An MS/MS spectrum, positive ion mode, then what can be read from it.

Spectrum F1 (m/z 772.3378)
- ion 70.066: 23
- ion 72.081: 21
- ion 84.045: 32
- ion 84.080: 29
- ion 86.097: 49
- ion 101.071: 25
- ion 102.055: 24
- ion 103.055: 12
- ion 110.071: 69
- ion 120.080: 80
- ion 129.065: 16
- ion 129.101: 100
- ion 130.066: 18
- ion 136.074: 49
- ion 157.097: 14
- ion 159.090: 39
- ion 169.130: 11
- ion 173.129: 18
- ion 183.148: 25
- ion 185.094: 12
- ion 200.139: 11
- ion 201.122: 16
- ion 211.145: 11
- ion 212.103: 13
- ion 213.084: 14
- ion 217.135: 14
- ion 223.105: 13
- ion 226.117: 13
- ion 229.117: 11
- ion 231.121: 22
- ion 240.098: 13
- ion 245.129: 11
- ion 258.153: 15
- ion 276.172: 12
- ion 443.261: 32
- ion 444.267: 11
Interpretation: Small ions: 136.074 C8H10NO+, 129.101 C6H13N2O+, 129.065 C5H9N2O2+, 120.080 C8H10N+, 102.055 C4H8NO2+, 101.071 C4H9N2O+, 84.080 C5H10N+. Commonly read as 136.074 (tyrosine immonium), 120.080 (phenylalanine immonium), 84.080 (lysine or pipecolate immonium), though other structures fit. Formula: undetermined. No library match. It comes off at 4.7 min.

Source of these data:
Instrument: maXis
This injection: run type: blank
Project: Rat Pelvic Floor Muscles Test Dataset Upload 2
